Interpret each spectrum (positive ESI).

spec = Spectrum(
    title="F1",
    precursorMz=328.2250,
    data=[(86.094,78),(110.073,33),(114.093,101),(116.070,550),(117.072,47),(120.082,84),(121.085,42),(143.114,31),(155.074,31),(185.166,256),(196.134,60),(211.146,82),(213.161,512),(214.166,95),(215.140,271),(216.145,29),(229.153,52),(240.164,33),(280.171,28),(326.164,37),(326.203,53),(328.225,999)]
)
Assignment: [M+H]+ of C16H29N3O4; a weak lead is Ile-Val-Pro, CCC(C)C(N)C(=O)NC(C(=O)N1CCCC1C(=O)O)C(C)C or something close to it. (p = 0.50). It comes off at 132 s.
Peak assignments: 116.070 C5H10NO2+; 121.085 C5H13O3+; 185.166 C10H21N2O+; 196.134 C11H18NO2+; 211.146 C11H19N2O2+; 213.161 C11H21N2O2+; 215.140 C10H19N2O3+; 328.225 precursor
Structure candidates for C16H29N3O4 [M+H]+, most likely first: Leu-Val-Pro, CC(C)CC(N)C(=O)NC(C(=O)N1CCCC1C(=O)O)C(C)C (0.06); Ile-Val-Pro, CCC(C)C(N)C(=O)NC(C(=O)N1CCCC1C(=O)O)C(C)C (0.06); not listed (0.88)

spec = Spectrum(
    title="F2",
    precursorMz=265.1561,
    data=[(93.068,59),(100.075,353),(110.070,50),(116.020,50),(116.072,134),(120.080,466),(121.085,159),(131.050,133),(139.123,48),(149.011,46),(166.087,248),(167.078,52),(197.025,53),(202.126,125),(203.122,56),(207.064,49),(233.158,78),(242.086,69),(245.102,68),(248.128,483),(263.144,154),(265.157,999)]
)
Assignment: C14H21N2O3+; most likely C14H20N2O3 as [M+H]+. No structure assigned. Likely class: Carboxylic acids and derivatives. (p = 0.89). It comes off at 131 s.
Peak assignments: 100.075 C5H10NO+; 116.072 C5H10NO2+; 120.080 C8H10N+; 131.050 C9H7O+; 139.123 C8H15N2+; 166.087 C9H12NO2+; 248.128 C14H18NO3+; 265.157 precursor

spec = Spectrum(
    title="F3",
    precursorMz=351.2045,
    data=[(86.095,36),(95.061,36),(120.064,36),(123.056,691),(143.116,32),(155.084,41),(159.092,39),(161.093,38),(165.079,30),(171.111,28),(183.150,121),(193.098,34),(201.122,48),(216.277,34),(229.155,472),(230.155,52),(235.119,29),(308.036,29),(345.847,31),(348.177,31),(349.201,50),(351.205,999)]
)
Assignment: C17H27N4O4+; most likely C17H26N4O4 as [M+H]+. No structure assigned. Likely class: Carboxylic acids and derivatives. A better scan would help confirm this. (p = 0.83). It comes off at 133 s.
Peak assignments: 95.061 C5H7N2+; 123.056 C6H7N2O+; 159.092 C10H11N2+; 161.093 C6H13N2O3+; 183.150 C10H19N2O+; 193.098 C10H13N2O2+; 229.155 C11H21N2O3+; 230.155 C15H20NO+; 235.119 C11H15N4O2+; 351.205 precursor

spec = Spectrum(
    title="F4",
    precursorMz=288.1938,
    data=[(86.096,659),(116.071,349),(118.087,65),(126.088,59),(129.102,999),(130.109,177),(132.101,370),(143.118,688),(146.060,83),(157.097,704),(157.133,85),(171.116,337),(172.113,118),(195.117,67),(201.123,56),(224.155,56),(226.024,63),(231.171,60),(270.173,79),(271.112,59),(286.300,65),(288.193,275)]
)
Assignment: C13H26N3O4+; most likely C13H25N3O4 as [M+H]+. No structure assigned. A better scan would help confirm this. (p = 0.75). It comes off at 131 s.
Peak assignments: 86.096 C5H12N+; 116.071 C5H10NO2+; 118.087 C5H12NO2+; 129.102 C6H13N2O+; 143.118 C7H15N2O+; 146.060 C9H8NO+; 157.097 C7H13N2O2+; 172.113 C12H14N+; 201.123 C9H17N2O3+; 231.171 C11H23N2O3+; 288.193 precursor
Structure candidates for C13H25N3O4 [M+H]+, most likely first: Ile-Gly-Val, CCC(C)C(N)C(=O)NCC(=O)NC(C(=O)O)C(C)C (0.10); Gly-Ile-Val, CCC(C)C(NC(=O)CN)C(=O)NC(C(=O)O)C(C)C (0.06); Gly-Leu-Val, CC(C)CC(NC(=O)CN)C(=O)NC(C(=O)O)C(C)C (0.04); Leu-Gly-Val, CC(C)CC(N)C(=O)NCC(=O)NC(C(=O)O)C(C)C (0.04); not listed (0.76)

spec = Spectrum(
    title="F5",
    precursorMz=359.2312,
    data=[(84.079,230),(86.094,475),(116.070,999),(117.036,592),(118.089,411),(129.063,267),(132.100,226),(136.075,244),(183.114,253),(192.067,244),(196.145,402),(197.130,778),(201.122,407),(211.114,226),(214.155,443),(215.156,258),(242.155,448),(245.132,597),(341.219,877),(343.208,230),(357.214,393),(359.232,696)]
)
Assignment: C16H31N4O5+; most likely C16H30N4O5 as [M+H]+. No structure assigned. A better scan would help confirm this. (p = 0.91). It comes off at 133 s.
Peak assignments: 183.114 C9H15N2O2+; 192.067 C10H10NO3+; 196.145 C10H18N3O+; 197.130 C10H17N2O2+; 214.155 C10H20N3O2+; 215.156 C14H19N2+; 242.155 C14H18N4+•; 341.219 C16H29N4O4+; 359.232 precursor

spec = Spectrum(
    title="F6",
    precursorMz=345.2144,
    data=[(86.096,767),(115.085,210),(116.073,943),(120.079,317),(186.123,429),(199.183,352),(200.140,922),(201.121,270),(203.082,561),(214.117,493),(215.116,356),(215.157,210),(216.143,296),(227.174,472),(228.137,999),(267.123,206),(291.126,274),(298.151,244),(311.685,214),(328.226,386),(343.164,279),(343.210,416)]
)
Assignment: Ion formula probably C15H29N4O5+. A better scan would help confirm this. It comes off at 132 s.

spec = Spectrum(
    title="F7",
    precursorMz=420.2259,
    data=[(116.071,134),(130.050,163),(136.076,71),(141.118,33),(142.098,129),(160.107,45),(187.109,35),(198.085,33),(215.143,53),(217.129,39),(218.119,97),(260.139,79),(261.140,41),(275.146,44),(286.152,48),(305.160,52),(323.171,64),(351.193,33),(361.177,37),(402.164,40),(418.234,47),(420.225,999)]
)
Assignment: C20H30N5O5+; most likely C20H29N5O5 as [M+H]+. No structure assigned. Likely class: Carboxylic acids and derivatives. A better scan would help confirm this. (p = 0.84). It comes off at 132 s.
Peak assignments: 116.071 C5H10NO2+; 130.050 C5H8NO3+; 136.076 C8H10NO+; 142.098 C6H12N3O+; 187.109 C8H15N2O3+; 215.143 C15H19O+; 217.129 C8H17N4O3+; 218.119 C13H16NO2+; 260.139 C14H18N3O2+; 261.140 C18H17N2+; 286.152 C11H20N5O4+; 305.160 C15H21N4O3+; 323.171 C15H23N4O4+; 351.193 C18H27N2O5+; 361.177 C19H25N2O5+; 420.225 precursor
Structure candidates for C20H29N5O5 [M+H]+, most likely first: NC(N)=NCCCCC(=O)NC(Cc1ccc(O)cc1)C(=O)N1CCCC1C(=O)O (in silico) (0.19); not listed (0.81)

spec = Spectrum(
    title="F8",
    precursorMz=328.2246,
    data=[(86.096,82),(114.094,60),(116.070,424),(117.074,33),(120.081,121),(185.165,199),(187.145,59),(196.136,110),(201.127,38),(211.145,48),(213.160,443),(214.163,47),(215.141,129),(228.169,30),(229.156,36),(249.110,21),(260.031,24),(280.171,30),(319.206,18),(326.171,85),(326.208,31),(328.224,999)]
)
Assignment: [M+H]+ of C16H29N3O4; a weak lead is Ile-Val-Pro, CCC(C)C(N)C(=O)NC(C(=O)N1CCCC1C(=O)O)C(C)C or something close to it. (p = 0.51). It comes off at 131 s.
Peak assignments: 86.096 C5H12N+; 116.070 C5H10NO2+; 120.081 C8H10N+; 185.165 C10H21N2O+; 187.145 C9H19N2O2+; 201.127 C14H17O+; 211.145 C11H19N2O2+; 213.160 C11H21N2O2+; 215.141 C13H17N3+•; 229.156 C11H21N2O3+; 328.224 precursor
Structure candidates for C16H29N3O4 [M+H]+, most likely first: Leu-Val-Pro, CC(C)CC(N)C(=O)NC(C(=O)N1CCCC1C(=O)O)C(C)C (0.06); Ile-Val-Pro, CCC(C)C(N)C(=O)NC(C(=O)N1CCCC1C(=O)O)C(C)C (0.06); not listed (0.88)

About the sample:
Source: Mus musculus
MS platform: maXis
Study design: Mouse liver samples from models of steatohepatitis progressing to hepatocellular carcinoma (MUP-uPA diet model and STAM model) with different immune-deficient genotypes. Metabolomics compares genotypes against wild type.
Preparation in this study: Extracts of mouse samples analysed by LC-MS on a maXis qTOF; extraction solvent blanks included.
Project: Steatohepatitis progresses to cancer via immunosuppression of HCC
